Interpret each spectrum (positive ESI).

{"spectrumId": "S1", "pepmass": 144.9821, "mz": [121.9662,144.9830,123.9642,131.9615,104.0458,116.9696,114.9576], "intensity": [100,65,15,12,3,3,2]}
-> Likely inorganic or metal-containing ion. It comes off at 13.1 min.

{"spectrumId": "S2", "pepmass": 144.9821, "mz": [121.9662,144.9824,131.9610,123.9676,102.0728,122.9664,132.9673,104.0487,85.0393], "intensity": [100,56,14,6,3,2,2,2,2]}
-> Likely inorganic or metal-containing ion. It comes off at 13.1 min.

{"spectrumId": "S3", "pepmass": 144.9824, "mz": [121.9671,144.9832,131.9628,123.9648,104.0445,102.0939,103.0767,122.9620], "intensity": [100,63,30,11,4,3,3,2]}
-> Likely inorganic or metal-containing ion. It comes off at 13.2 min.

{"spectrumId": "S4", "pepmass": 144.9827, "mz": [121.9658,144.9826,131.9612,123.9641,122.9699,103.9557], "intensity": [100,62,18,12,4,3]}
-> Likely inorganic or metal-containing ion. It comes off at 13.2 min.

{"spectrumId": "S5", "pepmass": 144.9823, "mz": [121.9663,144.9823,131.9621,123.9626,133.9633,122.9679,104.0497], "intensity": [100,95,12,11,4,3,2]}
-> Likely inorganic or metal-containing ion. It comes off at 13.2 min.

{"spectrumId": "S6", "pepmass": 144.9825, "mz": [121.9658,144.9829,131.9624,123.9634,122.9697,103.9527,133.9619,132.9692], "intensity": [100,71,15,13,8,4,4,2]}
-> Likely inorganic or metal-containing ion. It comes off at 13.2 min.

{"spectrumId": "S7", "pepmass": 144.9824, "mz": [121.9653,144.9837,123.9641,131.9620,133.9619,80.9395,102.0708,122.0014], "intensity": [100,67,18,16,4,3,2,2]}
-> Likely inorganic or metal-containing ion. It comes off at 13.2 min.

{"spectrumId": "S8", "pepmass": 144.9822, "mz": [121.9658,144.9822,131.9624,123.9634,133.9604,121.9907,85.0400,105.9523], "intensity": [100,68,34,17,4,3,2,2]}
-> Likely inorganic or metal-containing ion. It comes off at 13.2 min.

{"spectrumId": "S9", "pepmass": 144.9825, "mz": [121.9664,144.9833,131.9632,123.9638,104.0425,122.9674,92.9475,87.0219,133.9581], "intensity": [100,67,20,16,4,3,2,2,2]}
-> Likely inorganic or metal-containing ion. It comes off at 13.2 min.

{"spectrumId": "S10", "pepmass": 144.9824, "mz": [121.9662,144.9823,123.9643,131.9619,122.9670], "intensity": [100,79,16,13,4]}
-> Likely inorganic or metal-containing ion. It comes off at 13.2 min.

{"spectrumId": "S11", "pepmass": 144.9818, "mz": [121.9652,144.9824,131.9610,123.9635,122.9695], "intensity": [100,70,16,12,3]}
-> Likely inorganic or metal-containing ion. It comes off at 13.3 min.

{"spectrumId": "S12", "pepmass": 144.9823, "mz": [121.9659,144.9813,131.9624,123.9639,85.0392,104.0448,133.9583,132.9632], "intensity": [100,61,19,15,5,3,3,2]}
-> Likely inorganic or metal-containing ion. It comes off at 13.3 min.

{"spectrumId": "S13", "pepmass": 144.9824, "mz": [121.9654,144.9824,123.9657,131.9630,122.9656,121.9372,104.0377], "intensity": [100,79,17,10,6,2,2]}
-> Likely inorganic or metal-containing ion. It comes off at 13.3 min.

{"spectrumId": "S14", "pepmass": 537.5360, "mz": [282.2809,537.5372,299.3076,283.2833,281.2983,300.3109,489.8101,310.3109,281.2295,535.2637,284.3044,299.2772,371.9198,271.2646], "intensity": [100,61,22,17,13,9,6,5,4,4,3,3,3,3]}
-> Composition C34H69N2O2+; not identified further. This scan alone may not settle the call. It comes off at 13.3 min.

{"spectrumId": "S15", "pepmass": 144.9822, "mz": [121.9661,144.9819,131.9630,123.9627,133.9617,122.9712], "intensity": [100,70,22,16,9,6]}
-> Likely inorganic or metal-containing ion. It comes off at 13.3 min.

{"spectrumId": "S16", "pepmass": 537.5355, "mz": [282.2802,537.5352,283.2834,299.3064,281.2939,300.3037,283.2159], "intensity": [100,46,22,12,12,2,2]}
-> [M+H]+ of C34H68N2O2; a weak lead is N-[2-(hexadecanoylamino)ethyl]hexadecanamide, CCCCCCCCCCCCCCCC(=O)NCCNC(=O)CCCCCCCCCCCCCCC or something close to it. Class: Fatty Acyls. It comes off at 13.3 min.
Candidates for C34H68N2O2 [M+H]+, with the chance of each: N-[2-(hexadecanoylamino)ethyl]hexadecanamide, CCCCCCCCCCCCCCCC(=O)NCCNC(=O)CCCCCCCCCCCCCCC (0.68) | something else (0.32)
Peak assignments: 281.2939: C18H37N2+ | 282.2802: C18H36NO+ | 299.3064: C18H39N2O+ | 537.5352: precursor

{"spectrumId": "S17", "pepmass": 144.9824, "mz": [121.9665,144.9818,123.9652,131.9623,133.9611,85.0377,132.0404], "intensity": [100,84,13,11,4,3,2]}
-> Likely inorganic or metal-containing ion. It comes off at 13.3 min.

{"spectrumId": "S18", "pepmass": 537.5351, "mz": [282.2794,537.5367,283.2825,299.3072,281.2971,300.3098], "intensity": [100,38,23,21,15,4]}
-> [M+H]+ of C34H68N2O2; a weak lead is N-[2-(hexadecanoylamino)ethyl]hexadecanamide, CCCCCCCCCCCCCCCC(=O)NCCNC(=O)CCCCCCCCCCCCCCC or something close to it. Class: Fatty Acyls. It comes off at 13.3 min.
Candidates for C34H68N2O2 [M+H]+, with the chance of each: N-[2-(hexadecanoylamino)ethyl]hexadecanamide, CCCCCCCCCCCCCCCC(=O)NCCNC(=O)CCCCCCCCCCCCCCC (0.68) | something else (0.32)
Peak assignments: 282.2794: C18H36NO+ | 299.3072: C18H39N2O+ | 537.5367: precursor

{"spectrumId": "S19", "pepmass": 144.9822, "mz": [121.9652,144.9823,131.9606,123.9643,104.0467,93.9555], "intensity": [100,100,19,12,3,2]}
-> Likely inorganic or metal-containing ion. It comes off at 13.3 min.

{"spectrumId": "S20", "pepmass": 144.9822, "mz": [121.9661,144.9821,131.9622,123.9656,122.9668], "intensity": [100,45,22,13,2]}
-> Likely inorganic or metal-containing ion. It comes off at 13.3 min.

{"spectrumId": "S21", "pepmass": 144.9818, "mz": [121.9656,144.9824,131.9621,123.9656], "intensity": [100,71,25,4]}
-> Likely inorganic or metal-containing ion. It comes off at 13.3 min.

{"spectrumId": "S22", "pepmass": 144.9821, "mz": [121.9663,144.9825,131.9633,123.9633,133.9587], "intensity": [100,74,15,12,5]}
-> Likely inorganic or metal-containing ion. It comes off at 13.3 min.

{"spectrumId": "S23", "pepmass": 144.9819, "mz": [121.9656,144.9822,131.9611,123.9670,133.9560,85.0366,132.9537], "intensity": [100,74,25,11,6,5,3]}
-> Likely inorganic or metal-containing ion. It comes off at 13.4 min.

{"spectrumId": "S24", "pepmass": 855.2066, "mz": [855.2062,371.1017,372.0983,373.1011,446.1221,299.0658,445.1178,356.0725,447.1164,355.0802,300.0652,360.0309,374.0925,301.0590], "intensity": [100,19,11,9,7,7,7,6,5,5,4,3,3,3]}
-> Tentative composition C42H40NaO18+. This scan alone may not settle the call. It comes off at 13.4 min.
Peak assignments: 299.0658: C18H12NaO3+ | 371.1017: C25H16NaO2+ | 855.2062: precursor

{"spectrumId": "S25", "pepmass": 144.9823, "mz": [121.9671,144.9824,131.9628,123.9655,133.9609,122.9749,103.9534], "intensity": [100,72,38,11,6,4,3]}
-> Likely inorganic or metal-containing ion. It comes off at 13.4 min.

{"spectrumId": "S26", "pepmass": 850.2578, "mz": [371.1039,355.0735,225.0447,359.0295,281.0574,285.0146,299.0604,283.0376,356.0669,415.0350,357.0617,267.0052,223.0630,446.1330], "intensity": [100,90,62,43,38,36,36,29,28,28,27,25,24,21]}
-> Likely siloxane background ion. This scan alone may not settle the call. It comes off at 13.4 min.

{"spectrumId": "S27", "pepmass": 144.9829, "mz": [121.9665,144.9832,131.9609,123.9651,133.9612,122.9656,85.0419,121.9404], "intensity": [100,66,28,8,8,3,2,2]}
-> Likely inorganic or metal-containing ion. This scan alone may not settle the call. It comes off at 13.4 min.

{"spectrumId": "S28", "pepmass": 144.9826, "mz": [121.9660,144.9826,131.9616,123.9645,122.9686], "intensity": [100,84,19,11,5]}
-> Likely inorganic or metal-containing ion. This scan alone may not settle the call. It comes off at 13.4 min.

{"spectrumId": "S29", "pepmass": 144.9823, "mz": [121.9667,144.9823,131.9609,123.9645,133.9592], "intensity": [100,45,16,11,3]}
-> Likely inorganic or metal-containing ion. It comes off at 13.4 min.

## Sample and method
Sample origin: Citrus medica
MS platform: maXis 4G
Material: leaf
Strain: Citron
Extract: ethanol
Project: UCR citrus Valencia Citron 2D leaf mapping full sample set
